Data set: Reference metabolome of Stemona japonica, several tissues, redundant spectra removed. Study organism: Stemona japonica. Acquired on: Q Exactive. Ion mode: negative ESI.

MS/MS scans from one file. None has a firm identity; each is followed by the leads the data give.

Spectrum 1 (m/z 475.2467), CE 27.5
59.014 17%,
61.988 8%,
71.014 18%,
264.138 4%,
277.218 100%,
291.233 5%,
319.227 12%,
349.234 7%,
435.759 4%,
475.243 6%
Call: Tentative composition C24H40ClO7-. Estimated probability 0.66.
Peak formulas, by exact mass: 59.014 C2H3O2-; 71.014 C3H3O2-; 277.218 C18H29O2-; 291.233 C19H31O2-; 475.243 C24H40ClO7- precursor

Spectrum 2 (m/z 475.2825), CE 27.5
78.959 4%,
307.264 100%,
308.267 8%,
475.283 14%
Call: Likely formula C24H45O7P ([M-H]-, ion C24H44O7P-). Estimated probability 0.82.
Peak formulas, by exact mass: 78.959 O3P-; 307.264 C20H35O2-; 475.283 C24H44O7P- precursor
Structure candidates for C24H45O7P [M-H]-, most likely first: CCCCCC=CCC=CCCCCCCCCCC(=O)OCC(O)COP(=O)(O)OC (in silico) (13%); none of these (87%)

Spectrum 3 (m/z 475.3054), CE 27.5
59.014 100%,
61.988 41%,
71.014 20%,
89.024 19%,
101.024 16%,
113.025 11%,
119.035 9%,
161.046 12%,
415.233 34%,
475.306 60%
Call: By mass alone: 161.046 C6H9O5-, 119.035 C4H7O4-, 113.025 C5H5O3-, 101.024 C4H5O3-, 89.024 C3H5O3-, 71.014 C3H3O2-, 59.014 C2H3O2-. Commonly read as 89.024 (lactate), though other structures fit. No confident formula. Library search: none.

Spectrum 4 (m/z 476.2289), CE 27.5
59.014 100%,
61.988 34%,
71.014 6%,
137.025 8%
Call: Ranked ion formulas (unconfirmed): C25H34NO8- (84% of fragment height). If C25H34NO8-: main product ions: 137.025 C7H5O3-, 71.014 C3H3O2-, 59.014 C2H3O2-. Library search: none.

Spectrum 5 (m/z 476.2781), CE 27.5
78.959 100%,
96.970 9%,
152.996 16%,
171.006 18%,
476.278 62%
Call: [M-H]- of C23H44NO7P; probably GP-NAE 18:2, CCCCCC=CCC=CCCCCCCCC(=O)NCCOP(=O)(O)OCC(O)CO or a near isomer. Likely class: Glycerophospholipids. Estimated probability 0.78.
Peak formulas, by exact mass: 78.959 O3P-; 96.970 H2O4P-; 152.996 C3H6O5P-; 171.006 C3H8O6P-; 476.278 C23H43NO7P- precursor
Structure candidates for C23H44NO7P [M-H]-, most likely first: GP-NAE 18:2, CCCCCC=CCC=CCCCCCCCC(=O)NCCOP(=O)(O)OCC(O)CO (78%); none of these (22%)

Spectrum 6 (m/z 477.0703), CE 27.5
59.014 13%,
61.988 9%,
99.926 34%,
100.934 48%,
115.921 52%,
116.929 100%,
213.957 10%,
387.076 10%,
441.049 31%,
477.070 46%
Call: Neutral losses: 2 H2O to 441.049. By mass alone: 59.014 C2H3O2-. No confident formula. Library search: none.

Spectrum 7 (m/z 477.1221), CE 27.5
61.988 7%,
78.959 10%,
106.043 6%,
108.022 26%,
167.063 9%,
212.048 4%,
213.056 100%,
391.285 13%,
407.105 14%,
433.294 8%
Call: Ranked ion formulas (unconfirmed): C26H22ClN2O5- (80% of fragment height). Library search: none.

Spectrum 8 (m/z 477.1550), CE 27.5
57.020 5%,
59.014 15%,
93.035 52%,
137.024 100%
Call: Likely agastenol, COc1cc(C=C2COC(c3ccc(O)c(OC)c3)C2COC(=O)c2ccc(O)cc2)ccc1O (C27H26O8, [M-H]-). Estimated probability 0.71.
Peak formulas, by exact mass: 59.014 C2H3O2-; 93.035 C6H5O-; 137.024 C7H5O3-
Structure candidates for C27H26O8 [M-H]-, most likely first: agastenol, COc1cc(C=C2COC(c3ccc(O)c(OC)c3)C2COC(=O)c2ccc(O)cc2)ccc1O (71%); none of these (29%)

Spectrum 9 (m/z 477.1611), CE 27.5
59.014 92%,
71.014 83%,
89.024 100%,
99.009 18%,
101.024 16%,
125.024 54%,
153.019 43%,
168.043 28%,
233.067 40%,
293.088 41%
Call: [M-H]- of C20H30O13; probably Kelampayoside A, COc1cc(OC2OC(COC3OCC(O)(CO)C3O)C(O)C(O)C2O)cc(OC)c1OC or a near isomer. Likely class: Organooxygen compounds. Estimated probability 0.85.
Peak formulas, by exact mass: 59.014 C2H3O2-; 71.014 C3H3O2-; 89.024 C3H5O3-; 99.009 C4H3O3-; 101.024 C4H5O3-; 125.024 C6H5O3-; 153.019 C7H5O4-; 168.043 C8H8O4-•; 233.067 C9H13O7-; 293.088 C11H17O9-

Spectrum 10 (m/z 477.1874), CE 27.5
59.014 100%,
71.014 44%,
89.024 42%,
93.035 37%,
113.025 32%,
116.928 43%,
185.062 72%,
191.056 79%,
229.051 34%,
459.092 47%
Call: By mass alone: 113.025 C5H5O3-, 93.035 C6H5O-, 89.024 C3H5O3-, 71.014 C3H3O2-, 59.014 C2H3O2-. Commonly read as 113.025 (hexuronic acid or hexose fragment), 93.035 (phenolate), 89.024 (lactate), though other structures fit. Ranked ion formulas (unconfirmed): C23H29N2O9- (81% of fragment height). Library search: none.

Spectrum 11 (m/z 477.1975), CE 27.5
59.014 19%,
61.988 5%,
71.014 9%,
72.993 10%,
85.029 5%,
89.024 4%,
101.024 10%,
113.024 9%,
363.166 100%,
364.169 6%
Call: Likely formula C21H34O12 ([M-H]-, ion C21H33O12-). Likely class: Organooxygen compounds. Estimated probability 0.84.
Peak formulas, by exact mass: 59.014 C2H3O2-; 71.014 C3H3O2-; 72.993 C2HO3-; 85.029 C4H5O2-; 89.024 C3H5O3-; 101.024 C4H5O3-; 113.024 C5H5O3-; 363.166 C16H27O9-

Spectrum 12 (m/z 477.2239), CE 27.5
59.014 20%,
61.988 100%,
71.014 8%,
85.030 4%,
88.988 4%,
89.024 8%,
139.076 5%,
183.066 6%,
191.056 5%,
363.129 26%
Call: By mass alone: 89.024 C3H5O3-, 71.014 C3H3O2-, 59.014 C2H3O2-. No confident formula. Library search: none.

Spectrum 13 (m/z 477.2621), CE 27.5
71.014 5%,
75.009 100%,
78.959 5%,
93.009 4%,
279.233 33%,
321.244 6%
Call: By mass alone: 75.009 C2H3O3-, 71.014 C3H3O2-. No confident formula. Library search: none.

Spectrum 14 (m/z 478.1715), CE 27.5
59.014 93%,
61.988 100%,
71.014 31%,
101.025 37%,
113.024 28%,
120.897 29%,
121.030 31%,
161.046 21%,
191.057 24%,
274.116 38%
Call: By mass alone: 161.046 C6H9O5-, 113.024 C5H5O3-, 101.025 C4H5O3-, 71.014 C3H3O2-, 59.014 C2H3O2-. Commonly read as 161.046 (hexose fragment), 113.024 (hexuronic acid or hexose fragment), though other structures fit. No confident formula. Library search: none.

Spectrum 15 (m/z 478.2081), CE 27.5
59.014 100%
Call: Tentative composition C24H32NO9-. Estimated probability 0.58.
Peak formulas, by exact mass: 59.014 C2H3O2-

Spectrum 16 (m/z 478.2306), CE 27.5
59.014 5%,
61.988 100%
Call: No confident formula. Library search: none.

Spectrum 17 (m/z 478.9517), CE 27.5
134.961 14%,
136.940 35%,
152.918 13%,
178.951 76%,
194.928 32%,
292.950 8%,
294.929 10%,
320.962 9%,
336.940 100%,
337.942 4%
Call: Reads as inorganic or metal-containing ion. Estimated probability 0.80.

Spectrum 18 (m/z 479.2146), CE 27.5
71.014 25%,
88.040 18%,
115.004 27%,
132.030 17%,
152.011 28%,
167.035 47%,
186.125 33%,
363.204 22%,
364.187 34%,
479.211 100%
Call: By mass alone: 115.004 C4H3O4-, 88.040 C3H6NO2-, 71.014 C3H3O2-. Ranked ion formulas (unconfirmed): C22H31N4O8- (96% of fragment height). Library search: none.

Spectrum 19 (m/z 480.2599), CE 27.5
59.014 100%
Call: By mass alone: 59.014 C2H3O2-. Ranked ion formulas (unconfirmed): C25H38NO8- (87% of fragment height). The first would be C25H39NO8 as [M-H]-. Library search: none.

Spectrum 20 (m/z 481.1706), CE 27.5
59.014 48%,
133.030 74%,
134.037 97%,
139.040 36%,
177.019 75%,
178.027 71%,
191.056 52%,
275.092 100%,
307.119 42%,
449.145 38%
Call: Neutral losses: CH4O to 449.145. Ranked ion formulas (unconfirmed): C23H29O11- (95% of fragment height); C17H30N4O10P- (100% of fragment height). If C23H29O11-: fragments: 449.145 C22H25O10-, 307.119 C16H19O6-, 275.092 C15H15O5-, 191.056 C7H11O6-, 177.019 C9H5O4-, 139.040 C7H7O3-, 133.030 C8H5O2-, 59.014 C2H3O2-. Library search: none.

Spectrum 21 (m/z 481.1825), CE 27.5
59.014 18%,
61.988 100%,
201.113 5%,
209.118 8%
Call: Tentative composition C22H29N2O10-. Estimated probability 0.71.
Peak formulas, by exact mass: 59.014 C2H3O2-; 201.113 C10H17O4-; 209.118 C12H17O3-

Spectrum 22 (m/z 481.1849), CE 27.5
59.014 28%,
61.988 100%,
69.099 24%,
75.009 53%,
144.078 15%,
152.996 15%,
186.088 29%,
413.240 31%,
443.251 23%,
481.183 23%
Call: By mass alone: 144.078 C5H10N3O2-, 75.009 C2H3O3-, 59.014 C2H3O2-. No confident formula. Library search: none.

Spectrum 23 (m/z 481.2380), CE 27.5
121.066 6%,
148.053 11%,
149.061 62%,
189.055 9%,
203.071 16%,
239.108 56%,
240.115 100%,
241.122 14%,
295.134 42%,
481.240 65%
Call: The ion at 240.115 would be the monomer if this is a proton-bound dimer. By mass alone: 121.066 C8H9O-. Ranked ion formulas (unconfirmed): C24H37N2O6S- (92% of fragment height). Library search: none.

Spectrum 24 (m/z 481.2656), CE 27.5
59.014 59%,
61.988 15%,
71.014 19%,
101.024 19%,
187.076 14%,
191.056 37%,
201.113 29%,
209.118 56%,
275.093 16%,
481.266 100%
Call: Tentative composition C22H41O11-. Estimated probability 0.61.
Peak formulas, by exact mass: 59.014 C2H3O2-; 71.014 C3H3O2-; 101.024 C4H5O3-; 187.076 C12H11O2-; 191.056 C7H11O6-; 201.113 C10H17O4-; 209.118 C12H17O3-; 481.266 C22H41O11- precursor

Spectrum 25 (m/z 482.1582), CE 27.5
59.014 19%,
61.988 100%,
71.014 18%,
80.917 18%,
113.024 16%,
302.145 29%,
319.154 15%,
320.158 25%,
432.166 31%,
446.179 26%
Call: By mass alone: 113.024 C5H5O3-, 71.014 C3H3O2-, 59.014 C2H3O2-. Commonly read as 113.024 (hexuronic acid or hexose fragment), though other structures fit. No confident formula. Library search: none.

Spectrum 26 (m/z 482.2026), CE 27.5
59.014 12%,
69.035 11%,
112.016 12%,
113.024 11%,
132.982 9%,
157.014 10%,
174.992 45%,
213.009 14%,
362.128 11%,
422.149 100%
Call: By mass alone: 113.024 C5H5O3-, 69.035 C4H5O-, 59.014 C2H3O2-. No confident formula. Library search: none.

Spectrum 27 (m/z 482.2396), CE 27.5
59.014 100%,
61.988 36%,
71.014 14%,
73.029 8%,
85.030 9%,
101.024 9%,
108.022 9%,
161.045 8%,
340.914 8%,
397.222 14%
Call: Ranked ion formulas (unconfirmed): C24H36NO9- (75% of fragment height). If C24H36NO9-: fragment formulas: 397.222 C21H33O7-, 161.045 C6H9O5-, 101.024 C4H5O3-, 85.030 C4H5O2-, 73.029 C3H5O2-, 71.014 C3H3O2-, 59.014 C2H3O2-. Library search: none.

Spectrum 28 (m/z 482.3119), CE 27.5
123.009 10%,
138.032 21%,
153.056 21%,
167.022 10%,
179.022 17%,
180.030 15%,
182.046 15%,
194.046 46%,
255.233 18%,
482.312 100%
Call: Ranked ion formulas (unconfirmed): C26H44NO7- (98% of fragment height). The first would be C26H45NO7 as [M-H]-. If C26H44NO7-: assigned ions: 255.233 C16H31O2-, 194.046 C9H8NO4-, 182.046 C8H8NO4-, 180.030 C8H6NO4-, 153.056 C8H9O3-. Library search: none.

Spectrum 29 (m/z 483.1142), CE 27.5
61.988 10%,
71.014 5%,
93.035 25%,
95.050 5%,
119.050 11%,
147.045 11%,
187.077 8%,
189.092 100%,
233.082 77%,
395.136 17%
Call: Tentative composition C21H23O13-. Estimated probability 0.52.
Peak formulas, by exact mass: 71.014 C3H3O2-; 93.035 C6H5O-; 95.050 C6H7O-; 119.050 C8H7O-; 147.045 C9H7O2-; 187.077 C12H11O2-; 189.092 C12H13O2-; 233.082 C13H13O4-; 395.136 C19H23O9- (loss of C2O4)

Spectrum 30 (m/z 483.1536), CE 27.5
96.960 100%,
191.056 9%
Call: Ranked ion formulas (unconfirmed): C19H31O12S- (94% of fragment height). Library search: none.
